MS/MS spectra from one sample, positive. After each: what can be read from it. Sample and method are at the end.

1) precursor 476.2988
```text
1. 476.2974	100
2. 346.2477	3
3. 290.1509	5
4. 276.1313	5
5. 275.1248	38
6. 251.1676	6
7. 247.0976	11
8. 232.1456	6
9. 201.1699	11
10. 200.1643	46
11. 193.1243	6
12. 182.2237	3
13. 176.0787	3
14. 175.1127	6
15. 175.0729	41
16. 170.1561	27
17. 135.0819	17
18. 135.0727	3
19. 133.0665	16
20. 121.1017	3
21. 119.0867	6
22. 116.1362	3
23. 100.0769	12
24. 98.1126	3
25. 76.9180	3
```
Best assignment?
C25H43NNaO6+; most likely C25H43NO6 as [M+Na]+. No structure assigned. This ion alone may not settle the call. Elutes at 5.1 min.
Annotated peaks: 476.2974 C25H43NNaO6+ (precursor) | 251.1676 C18H21N+• | 247.0976 C14H15O4+ | 232.1456 C15H20O2+• | 200.1643 C11H22NO2+ | 175.1127 C12H15O+ | 175.0729 C9H12NaO2+ | 121.1017 C9H13+ | 119.0867 C9H11+ | 100.0769 C5H10NO+

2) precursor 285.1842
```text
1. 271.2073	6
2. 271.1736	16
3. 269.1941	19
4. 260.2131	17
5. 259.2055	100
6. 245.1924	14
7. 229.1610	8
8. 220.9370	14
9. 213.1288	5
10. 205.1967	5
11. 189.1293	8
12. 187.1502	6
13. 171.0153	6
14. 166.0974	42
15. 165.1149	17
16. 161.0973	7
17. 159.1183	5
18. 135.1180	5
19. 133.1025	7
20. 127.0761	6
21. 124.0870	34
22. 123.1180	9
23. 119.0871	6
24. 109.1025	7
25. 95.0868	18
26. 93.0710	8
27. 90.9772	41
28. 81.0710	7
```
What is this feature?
Low-mass fragments fit 127.0761 C7H11O2+, 124.0870 C6H10N3+. Elutes at 5.1 min.

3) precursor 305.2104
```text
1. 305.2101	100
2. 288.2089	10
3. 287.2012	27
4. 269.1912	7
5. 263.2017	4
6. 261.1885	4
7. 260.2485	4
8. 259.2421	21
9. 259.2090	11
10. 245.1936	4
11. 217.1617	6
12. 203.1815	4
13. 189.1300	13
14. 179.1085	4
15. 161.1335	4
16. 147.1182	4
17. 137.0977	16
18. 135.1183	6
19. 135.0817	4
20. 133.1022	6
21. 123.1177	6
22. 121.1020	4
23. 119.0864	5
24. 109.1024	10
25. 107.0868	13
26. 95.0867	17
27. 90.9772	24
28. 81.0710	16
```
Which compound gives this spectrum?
C19H29O3+; most likely C19H28O3 as [M+H]+. No structure assigned. Elutes at 5.1 min.

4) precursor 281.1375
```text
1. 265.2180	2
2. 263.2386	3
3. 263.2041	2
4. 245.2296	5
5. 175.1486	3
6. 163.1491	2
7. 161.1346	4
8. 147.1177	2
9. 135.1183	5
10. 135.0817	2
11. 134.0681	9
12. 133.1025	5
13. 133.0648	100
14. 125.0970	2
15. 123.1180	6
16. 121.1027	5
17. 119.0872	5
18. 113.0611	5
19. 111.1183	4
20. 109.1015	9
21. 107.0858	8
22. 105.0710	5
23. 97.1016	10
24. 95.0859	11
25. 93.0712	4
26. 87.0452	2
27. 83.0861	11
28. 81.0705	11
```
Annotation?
C15H21O5+; most likely C15H20O5 as [M+H]+. No structure assigned. Elutes at 5.1 min.
Annotated peaks: 133.0648 C9H9O+ | 123.1180 C9H15+ | 109.1015 C8H13+ | 107.0858 C8H11+ | 105.0710 C8H9+ | 97.1016 C7H13+ | 95.0859 C7H11+ | 83.0861 C6H11+ | 81.0705 C6H9+

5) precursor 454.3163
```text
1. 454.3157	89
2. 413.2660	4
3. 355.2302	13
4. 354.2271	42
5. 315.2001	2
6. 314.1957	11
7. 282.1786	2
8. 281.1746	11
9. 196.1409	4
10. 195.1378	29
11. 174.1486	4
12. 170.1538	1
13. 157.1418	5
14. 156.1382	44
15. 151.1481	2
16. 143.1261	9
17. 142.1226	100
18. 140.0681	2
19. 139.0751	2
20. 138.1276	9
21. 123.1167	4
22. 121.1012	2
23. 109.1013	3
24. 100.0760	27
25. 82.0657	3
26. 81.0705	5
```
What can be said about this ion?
C25H44NO6+; most likely C25H43NO6 as [M+H]+. No structure assigned. Elutes at 5.1 min.
Annotated peaks: 454.3157 C25H44NO6+ (precursor) | 354.2271 C19H32NO5+ | 314.1957 C16H28NO5+ | 281.1746 C16H25O4+ | 195.1378 C12H19O2+ | 174.1486 C9H20NO2+ | 156.1382 C9H18NO+ | 142.1226 C8H16NO+ | 138.1276 C9H16N+ | 100.0760 C5H10NO+ | 81.0705 C6H9+

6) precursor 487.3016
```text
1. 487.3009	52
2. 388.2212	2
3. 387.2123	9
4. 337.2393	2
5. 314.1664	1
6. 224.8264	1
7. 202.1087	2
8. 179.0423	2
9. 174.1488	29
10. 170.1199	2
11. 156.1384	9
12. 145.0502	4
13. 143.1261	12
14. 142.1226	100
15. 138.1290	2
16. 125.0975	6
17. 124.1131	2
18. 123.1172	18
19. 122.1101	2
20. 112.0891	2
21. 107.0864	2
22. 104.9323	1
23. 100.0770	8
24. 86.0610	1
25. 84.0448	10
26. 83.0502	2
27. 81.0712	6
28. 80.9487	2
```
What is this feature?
Low-mass fragments fit 156.1384 C9H18NO+, 123.1172 C9H15+, 84.0448 C4H6NO+. Tentative formulas, best first: C24H43N2O8+ (62% of fragment height). Elutes at 5.0 min.

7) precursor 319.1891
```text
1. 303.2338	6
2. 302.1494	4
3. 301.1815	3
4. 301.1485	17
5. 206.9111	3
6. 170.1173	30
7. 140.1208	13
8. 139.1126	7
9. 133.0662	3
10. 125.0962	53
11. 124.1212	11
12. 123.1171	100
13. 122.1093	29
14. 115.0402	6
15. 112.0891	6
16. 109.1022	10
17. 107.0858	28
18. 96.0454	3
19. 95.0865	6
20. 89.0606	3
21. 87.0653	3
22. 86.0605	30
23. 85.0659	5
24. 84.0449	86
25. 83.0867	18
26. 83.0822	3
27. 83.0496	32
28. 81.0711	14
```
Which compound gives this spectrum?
Ion formula probably C19H27O4+. This scan alone may not settle the call. Elutes at 4.9 min.
Annotated peaks: 139.1126 C9H15O+ | 125.0962 C8H13O+ | 123.1171 C9H15+ | 115.0402 C5H7O3+ | 109.1022 C8H13+ | 107.0858 C8H11+ | 95.0865 C7H11+ | 85.0659 C5H9O+ | 83.0867 C6H11+ | 83.0496 C5H7O+

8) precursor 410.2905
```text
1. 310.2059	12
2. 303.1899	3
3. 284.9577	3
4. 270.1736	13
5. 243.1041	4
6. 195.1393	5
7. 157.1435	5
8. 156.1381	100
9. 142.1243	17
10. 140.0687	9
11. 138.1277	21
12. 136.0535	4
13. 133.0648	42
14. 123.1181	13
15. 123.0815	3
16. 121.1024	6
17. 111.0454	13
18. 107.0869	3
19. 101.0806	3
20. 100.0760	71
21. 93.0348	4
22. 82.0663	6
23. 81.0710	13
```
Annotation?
Tentative formulas, best first: C23H40NO5+ (40% of fragment height). If C23H40NO5+: fragment formulas: 195.1393 C12H19O2+, 156.1381 C9H18NO+, 138.1277 C9H16N+, 133.0648 C9H9O+, 121.1024 C9H13+, 100.0760 C5H10NO+, 81.0710 C6H9+. Elutes at 5.0 min.

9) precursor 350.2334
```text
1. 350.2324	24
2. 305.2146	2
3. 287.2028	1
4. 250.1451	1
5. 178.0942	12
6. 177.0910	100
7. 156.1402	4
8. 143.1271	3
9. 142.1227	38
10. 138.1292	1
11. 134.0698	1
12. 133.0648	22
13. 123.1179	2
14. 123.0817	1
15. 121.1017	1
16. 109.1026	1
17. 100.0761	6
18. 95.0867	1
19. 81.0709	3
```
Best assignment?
Low-mass fragments fit 142.1227 C8H16NO+, 100.0761 C5H10NO+. Tentative formulas, best first: C20H32NO4+ (58% of fragment height). Elutes at 4.9 min.

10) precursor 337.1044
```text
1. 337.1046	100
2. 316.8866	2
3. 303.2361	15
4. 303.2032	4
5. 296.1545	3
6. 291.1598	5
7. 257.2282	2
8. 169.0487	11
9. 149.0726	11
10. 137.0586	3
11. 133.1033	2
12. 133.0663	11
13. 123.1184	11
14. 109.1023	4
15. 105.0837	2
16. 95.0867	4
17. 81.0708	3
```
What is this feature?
Ion formula probably C18H18NaO5+. This scan alone may not settle the call. Elutes at 5.1 min.

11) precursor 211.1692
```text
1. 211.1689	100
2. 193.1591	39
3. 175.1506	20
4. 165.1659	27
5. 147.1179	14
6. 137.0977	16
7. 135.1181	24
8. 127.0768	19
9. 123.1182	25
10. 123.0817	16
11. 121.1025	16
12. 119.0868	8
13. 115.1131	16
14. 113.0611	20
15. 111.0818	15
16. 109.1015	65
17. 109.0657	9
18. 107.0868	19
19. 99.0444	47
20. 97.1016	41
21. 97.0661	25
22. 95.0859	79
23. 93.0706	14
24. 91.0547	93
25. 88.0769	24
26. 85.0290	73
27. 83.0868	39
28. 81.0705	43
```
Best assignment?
C13H23O2+; most likely C13H22O2 as [M+H]+. No structure assigned. Elutes at 5.1 min.
Annotated peaks: 211.1689 C13H23O2+ (precursor) | 193.1591 C13H21O+ loss of H2O | 147.1179 C11H15+ loss of C2H8O2 | 135.1181 C10H15+ loss of C3H8O2 | 123.0817 C8H11O+ loss of C5H12O | 121.1025 C9H13+ loss of C4H10O2 | 109.1015 C8H13+ | 109.0657 C7H9O+ | 107.0868 C8H11+ | 99.0444 C5H7O2+ | 97.1016 C7H13+ | 95.0859 C7H11+ | 93.0706 C7H9+ | 91.0547 C7H7+ | 85.0290 C4H5O2+ | 81.0705 C6H9+

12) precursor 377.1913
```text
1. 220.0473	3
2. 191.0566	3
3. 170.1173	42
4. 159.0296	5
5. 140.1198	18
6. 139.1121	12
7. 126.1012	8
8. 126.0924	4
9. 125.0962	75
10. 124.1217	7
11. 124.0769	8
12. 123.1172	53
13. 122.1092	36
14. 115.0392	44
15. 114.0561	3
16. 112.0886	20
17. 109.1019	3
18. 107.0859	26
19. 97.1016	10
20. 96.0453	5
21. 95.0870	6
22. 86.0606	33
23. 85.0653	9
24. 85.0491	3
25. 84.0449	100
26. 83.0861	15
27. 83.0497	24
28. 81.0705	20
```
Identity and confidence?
Low-mass fragments fit 139.1121 C9H15O+, 125.0962 C8H13O+, 123.1172 C9H15+, 115.0392 C5H7O3+, 107.0859 C8H11+, 97.1016 C7H13+, 86.0606 C4H8NO+, 85.0653 C5H9O+, 84.0449 C4H6NO+, 83.0861 C6H11+, 83.0497 C5H7O+, 81.0705 C6H9+. Possible markers: 84.0449 (glutamate or glutamine fragment). Tentative formulas, best first: C16H29N2O8+ (82% of fragment height). Elutes at 5.0 min.

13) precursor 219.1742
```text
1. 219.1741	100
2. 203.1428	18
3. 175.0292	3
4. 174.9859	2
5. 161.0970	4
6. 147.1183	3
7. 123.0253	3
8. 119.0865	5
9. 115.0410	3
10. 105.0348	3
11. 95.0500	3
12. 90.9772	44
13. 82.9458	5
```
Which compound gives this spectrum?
Ion formula probably C15H23O+. Elutes at 5.0 min.

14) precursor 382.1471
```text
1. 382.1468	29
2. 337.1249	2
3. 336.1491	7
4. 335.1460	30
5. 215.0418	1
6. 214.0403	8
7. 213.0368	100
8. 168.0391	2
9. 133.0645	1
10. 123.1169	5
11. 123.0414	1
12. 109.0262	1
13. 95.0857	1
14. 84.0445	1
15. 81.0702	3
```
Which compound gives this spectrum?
Ion formula probably C16H25NNaO8+. Elutes at 5.0 min.
Annotated peaks: 382.1468 C16H25NNaO8+ (precursor) | 213.0368 C7H10NaO6+ | 123.1169 C9H15+

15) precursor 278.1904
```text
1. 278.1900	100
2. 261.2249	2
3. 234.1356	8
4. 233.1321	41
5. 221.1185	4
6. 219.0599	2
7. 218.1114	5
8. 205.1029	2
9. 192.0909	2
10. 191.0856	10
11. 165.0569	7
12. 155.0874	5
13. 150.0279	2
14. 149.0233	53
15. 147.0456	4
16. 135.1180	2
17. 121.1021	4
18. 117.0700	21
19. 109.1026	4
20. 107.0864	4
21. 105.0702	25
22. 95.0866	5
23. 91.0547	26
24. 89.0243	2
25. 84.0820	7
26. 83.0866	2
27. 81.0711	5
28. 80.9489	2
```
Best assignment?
Ion formula C20H24N+; adduct and structure open. Elutes at 5.1 min.
Annotated peaks: 278.1900 C20H24N+ (precursor) | 233.1321 C18H17+ loss of C2H7N | 191.0856 C15H11+ loss of C5H13N | 165.0569 C12H7N+• | 135.1180 C10H15+ | 121.1021 C9H13+ | 117.0700 C9H9+ | 107.0864 C8H11+ | 105.0702 C8H9+ | 95.0866 C7H11+ | 91.0547 C7H7+ | 83.0866 C6H11+ | 81.0711 C6H9+

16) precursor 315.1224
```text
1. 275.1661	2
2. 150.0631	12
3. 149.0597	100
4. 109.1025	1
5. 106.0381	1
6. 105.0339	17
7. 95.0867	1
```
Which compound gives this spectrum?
Likely Diethylene glycol dibenzoate, O=C(OCCOCCOC(=O)c1ccccc1)c1ccccc1 or a close isomer (C18H18O5, [M+H]+). Elutes at 5.0 min.
Annotated peaks: 149.0597 C9H9O2+ | 105.0339 C7H5O+
Candidates for C18H18O5 [M+H]+, with the chance of each: 0.42 Diethylene glycol dibenzoate, O=C(OCCOCCOC(=O)c1ccccc1)c1ccccc1 | 0.58 other

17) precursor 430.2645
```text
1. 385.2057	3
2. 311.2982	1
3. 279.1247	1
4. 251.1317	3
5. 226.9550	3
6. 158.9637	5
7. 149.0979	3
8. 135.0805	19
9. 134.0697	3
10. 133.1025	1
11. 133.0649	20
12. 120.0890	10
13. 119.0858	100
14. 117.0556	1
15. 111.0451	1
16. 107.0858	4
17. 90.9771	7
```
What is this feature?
Ion formula probably C18H40NO10+. The call may need more than this one scan. Elutes at 5.1 min.
Annotated peaks: 135.0805 C9H11O+ | 133.0649 C9H9O+ | 119.0858 C9H11+ | 107.0858 C8H11+
Candidates for C18H36O10 [M+NH4]+, with the chance of each: 0.30 COCCOCCOCCOCCOCCOCCOCCOCC(=O)OC | 0.70 other

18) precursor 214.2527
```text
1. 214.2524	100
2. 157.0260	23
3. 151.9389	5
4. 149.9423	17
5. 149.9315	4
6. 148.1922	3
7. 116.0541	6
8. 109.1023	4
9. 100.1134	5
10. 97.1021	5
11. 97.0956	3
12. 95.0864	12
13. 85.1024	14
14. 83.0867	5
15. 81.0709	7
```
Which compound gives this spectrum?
Ion formula probably C14H32N+. Elutes at 5.1 min.

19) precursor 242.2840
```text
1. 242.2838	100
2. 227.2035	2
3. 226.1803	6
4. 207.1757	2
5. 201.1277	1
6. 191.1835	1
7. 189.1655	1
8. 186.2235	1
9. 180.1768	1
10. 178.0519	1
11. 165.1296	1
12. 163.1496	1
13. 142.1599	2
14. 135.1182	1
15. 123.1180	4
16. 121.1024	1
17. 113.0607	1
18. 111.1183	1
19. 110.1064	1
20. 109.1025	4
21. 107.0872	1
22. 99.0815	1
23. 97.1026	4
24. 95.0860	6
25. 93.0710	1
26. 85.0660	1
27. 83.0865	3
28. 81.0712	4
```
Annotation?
Ion formula probably C16H36N+. Elutes at 5.0 min.

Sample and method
Listed for the study as a whole: Homo sapiens, environmental samples
MS platform: Orbitrap (Q-Exactive)
Study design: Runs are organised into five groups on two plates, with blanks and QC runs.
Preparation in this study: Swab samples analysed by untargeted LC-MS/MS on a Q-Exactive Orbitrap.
Material: swab
